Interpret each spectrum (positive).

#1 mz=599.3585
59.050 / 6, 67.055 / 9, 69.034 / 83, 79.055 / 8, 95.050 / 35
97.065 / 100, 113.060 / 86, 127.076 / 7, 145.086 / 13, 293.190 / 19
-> By mass alone: 127.076 C7H11O2+, 113.060 C6H9O2+, 97.065 C6H9O+, 95.050 C6H7O+, 79.055 C6H7+, 69.034 C4H5O+, 67.055 C5H7+. Eluted at 4.3 min.

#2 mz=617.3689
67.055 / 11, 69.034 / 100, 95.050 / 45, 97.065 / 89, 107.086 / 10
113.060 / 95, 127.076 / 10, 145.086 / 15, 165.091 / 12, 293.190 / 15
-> By mass alone: 127.076 C7H11O2+, 113.060 C6H9O2+, 107.086 C8H11+, 97.065 C6H9O+, 95.050 C6H7O+, 69.034 C4H5O+, 67.055 C5H7+. Eluted at 4.3 min.

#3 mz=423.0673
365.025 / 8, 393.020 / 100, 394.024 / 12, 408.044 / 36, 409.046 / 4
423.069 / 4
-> No annotation. Eluted at 4.4 min.

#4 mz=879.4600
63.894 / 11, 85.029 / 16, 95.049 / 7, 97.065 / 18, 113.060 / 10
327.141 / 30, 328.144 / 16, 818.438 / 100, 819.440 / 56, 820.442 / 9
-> Tentative composition C44H70NaO16+. The selected precursor is its M+2 isotope peak. Eluted at 4.1 min.

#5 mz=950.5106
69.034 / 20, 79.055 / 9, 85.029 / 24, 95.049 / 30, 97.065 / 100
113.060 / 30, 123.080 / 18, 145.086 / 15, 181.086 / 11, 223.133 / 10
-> By mass alone: 123.080 C8H11O+, 113.060 C6H9O2+, 97.065 C6H9O+, 95.049 C6H7O+, 85.029 C4H5O2+, 79.055 C6H7+, 69.034 C4H5O+. Eluted at 4.5 min.

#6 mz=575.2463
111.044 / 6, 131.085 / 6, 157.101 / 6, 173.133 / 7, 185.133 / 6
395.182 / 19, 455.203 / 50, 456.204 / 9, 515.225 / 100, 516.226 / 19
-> By mass alone: 173.133 C13H17+, 157.101 C12H13+, 131.085 C10H11+, 111.044 C6H7O2+. Eluted at 4.2 min.

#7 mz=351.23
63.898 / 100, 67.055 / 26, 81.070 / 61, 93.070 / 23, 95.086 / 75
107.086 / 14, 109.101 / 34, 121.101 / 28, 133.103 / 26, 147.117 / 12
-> By mass alone: 109.101 C8H13+, 107.086 C8H11+, 95.086 C7H11+, 93.070 C7H9+, 81.070 C6H9+, 67.055 C5H7+. Eluted at 4.5 min.

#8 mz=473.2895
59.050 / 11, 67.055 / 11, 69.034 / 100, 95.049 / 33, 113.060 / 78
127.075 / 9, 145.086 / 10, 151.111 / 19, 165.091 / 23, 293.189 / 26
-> By mass alone: 113.060 C6H9O2+, 95.049 C6H7O+, 69.034 C4H5O+, 67.055 C5H7+, 59.050 C3H7O+. Eluted at 4.1 min.

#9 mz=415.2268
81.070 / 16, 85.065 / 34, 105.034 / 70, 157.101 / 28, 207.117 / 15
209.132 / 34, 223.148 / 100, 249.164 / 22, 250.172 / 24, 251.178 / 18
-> By mass alone: 157.101 C12H13+, 85.065 C5H9O+, 81.070 C6H9+. Eluted at 4.2 min.

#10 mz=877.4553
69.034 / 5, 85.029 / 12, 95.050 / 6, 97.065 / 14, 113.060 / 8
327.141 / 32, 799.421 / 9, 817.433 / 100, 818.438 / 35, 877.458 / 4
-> By mass alone: 113.060 C6H9O2+, 97.065 C6H9O+, 95.050 C6H7O+, 85.029 C4H5O2+, 69.034 C4H5O+. Eluted at 4.1 min.

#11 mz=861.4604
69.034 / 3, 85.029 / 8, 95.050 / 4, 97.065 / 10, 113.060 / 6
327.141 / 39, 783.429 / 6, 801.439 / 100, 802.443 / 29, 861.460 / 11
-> By mass alone: 113.060 C6H9O2+, 97.065 C6H9O+, 85.029 C4H5O2+. Eluted at 4.2 min.

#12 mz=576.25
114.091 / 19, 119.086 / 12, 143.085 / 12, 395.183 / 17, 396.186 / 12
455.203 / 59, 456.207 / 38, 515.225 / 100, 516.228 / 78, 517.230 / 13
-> Ion C28H40NaO11+, likely [M+Na]+ of C28H40O11; structure open. The selected precursor is its M+1 isotope peak. Estimated probability 0.89. Eluted at 4.2 min.

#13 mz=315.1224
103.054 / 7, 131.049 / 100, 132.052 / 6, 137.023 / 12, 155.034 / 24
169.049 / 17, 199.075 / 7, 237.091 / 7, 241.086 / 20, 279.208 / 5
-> By mass alone: 103.054 C8H7+. Eluted at 4.2 min.

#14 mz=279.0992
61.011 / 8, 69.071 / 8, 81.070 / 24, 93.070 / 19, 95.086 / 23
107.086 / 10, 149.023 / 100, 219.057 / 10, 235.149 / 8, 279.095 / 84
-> By mass alone: 107.086 C8H11+, 95.086 C7H11+, 93.070 C7H9+, 81.070 C6H9+, 69.071 C5H9+. Eluted at 4.1 min.

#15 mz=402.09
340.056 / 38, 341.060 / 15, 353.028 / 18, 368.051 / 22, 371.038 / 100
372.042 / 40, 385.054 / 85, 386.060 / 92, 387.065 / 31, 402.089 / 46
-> The ion is C20H17O9+. The selected precursor is its M+1 isotope peak. Eluted at 4.4 min.

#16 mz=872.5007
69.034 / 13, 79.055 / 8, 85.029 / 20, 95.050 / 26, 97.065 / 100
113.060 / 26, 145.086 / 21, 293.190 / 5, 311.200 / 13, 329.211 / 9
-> By mass alone: 113.060 C6H9O2+, 97.065 C6H9O+, 95.050 C6H7O+, 85.029 C4H5O2+, 79.055 C6H7+, 69.034 C4H5O+. Eluted at 4.1 min.

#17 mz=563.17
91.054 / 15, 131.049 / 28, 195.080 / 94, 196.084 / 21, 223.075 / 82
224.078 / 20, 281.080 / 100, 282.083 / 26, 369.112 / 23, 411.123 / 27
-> By mass alone: 91.054 C7H7+. Eluted at 4.4 min.

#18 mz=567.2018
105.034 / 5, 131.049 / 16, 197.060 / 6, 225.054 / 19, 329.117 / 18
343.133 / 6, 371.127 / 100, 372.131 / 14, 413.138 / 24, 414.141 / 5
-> Unknown. Eluted at 4.2 min.

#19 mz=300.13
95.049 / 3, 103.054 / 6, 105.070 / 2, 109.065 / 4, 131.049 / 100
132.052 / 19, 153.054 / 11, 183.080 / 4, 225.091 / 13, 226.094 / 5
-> Tentative composition C18H19O4+. The selected precursor is its M+1 isotope peak. Estimated probability 0.70. Eluted at 4.5 min.

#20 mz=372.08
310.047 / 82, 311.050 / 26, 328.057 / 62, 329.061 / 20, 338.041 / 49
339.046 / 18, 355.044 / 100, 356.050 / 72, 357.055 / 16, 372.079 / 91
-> Ion C19H15O8+, likely [M+H]+ of C19H14O8; structure open. The selected precursor is its M+1 isotope peak. Estimated probability 0.81. Eluted at 4.3 min.

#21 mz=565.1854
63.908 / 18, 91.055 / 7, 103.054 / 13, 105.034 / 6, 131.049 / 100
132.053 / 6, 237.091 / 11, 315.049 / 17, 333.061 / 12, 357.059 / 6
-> By mass alone: 103.054 C8H7+, 91.055 C7H7+. Eluted at 4.6 min.

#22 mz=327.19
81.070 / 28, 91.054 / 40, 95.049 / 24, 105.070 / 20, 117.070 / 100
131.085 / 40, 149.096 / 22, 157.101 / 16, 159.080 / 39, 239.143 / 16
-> By mass alone: 157.101 C12H13+, 149.096 C10H13O+, 131.085 C10H11+, 117.070 C9H9+, 105.070 C8H9+, 95.049 C6H7O+, 91.054 C7H7+, 81.070 C6H9+. Eluted at 4.4 min.

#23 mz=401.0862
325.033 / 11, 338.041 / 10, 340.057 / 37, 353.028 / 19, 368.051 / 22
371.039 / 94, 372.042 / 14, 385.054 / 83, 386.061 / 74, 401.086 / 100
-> Unknown. Eluted at 4.4 min.

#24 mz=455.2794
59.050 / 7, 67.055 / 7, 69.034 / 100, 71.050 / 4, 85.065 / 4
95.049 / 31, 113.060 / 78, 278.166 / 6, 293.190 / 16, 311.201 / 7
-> By mass alone: 113.060 C6H9O2+, 95.049 C6H7O+, 69.034 C4H5O+, 67.055 C5H7+, 59.050 C3H7O+. Eluted at 4.1 min.

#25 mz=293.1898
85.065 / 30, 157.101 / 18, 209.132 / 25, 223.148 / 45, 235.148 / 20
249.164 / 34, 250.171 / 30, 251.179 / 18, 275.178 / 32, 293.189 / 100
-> By mass alone: 157.101 C12H13+, 85.065 C5H9O+. Eluted at 4.3 min.

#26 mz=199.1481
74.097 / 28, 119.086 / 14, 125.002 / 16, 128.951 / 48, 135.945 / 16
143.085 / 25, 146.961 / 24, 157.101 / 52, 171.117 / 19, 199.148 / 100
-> By mass alone: 171.117 C13H15+, 157.101 C12H13+, 143.085 C11H11+, 119.086 C9H11+. Eluted at 4.4 min.

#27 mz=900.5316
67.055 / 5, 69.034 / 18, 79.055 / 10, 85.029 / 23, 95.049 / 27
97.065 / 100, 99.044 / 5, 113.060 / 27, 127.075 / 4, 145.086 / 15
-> By mass alone: 113.060 C6H9O2+, 97.065 C6H9O+, 95.049 C6H7O+, 85.029 C4H5O2+, 79.055 C6H7+, 69.034 C4H5O+, 67.055 C5H7+. Eluted at 4.1 min.

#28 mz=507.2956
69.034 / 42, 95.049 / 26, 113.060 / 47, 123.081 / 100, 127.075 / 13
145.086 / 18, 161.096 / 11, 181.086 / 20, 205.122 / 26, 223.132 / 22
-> By mass alone: 127.075 C7H11O2+, 123.081 C8H11O+, 113.060 C6H9O2+, 95.049 C6H7O+, 69.034 C4H5O+. Eluted at 4.5 min.

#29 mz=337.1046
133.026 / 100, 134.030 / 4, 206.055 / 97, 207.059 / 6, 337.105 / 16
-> No annotation. Eluted at 4.3 min.

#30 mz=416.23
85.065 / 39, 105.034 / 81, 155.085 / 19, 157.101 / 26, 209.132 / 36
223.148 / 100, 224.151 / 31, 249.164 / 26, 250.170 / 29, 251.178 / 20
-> By mass alone: 157.101 C12H13+, 155.085 C12H11+, 85.065 C5H9O+. Eluted at 4.3 min.

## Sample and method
Source: Euphorbiaceae
MS platform: Q-Exactive Plus
Study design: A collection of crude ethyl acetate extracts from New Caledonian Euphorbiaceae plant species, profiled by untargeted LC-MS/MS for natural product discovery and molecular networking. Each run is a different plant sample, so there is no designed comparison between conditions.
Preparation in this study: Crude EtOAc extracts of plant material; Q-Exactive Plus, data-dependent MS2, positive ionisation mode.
Material: plant crude extract
Setting: New Caledonia
Method: Q-Exactive Plus, ddMS2, positive mode
Extract: ethyl acetate
Data set: New Caledonian Euphorbiaceae part1
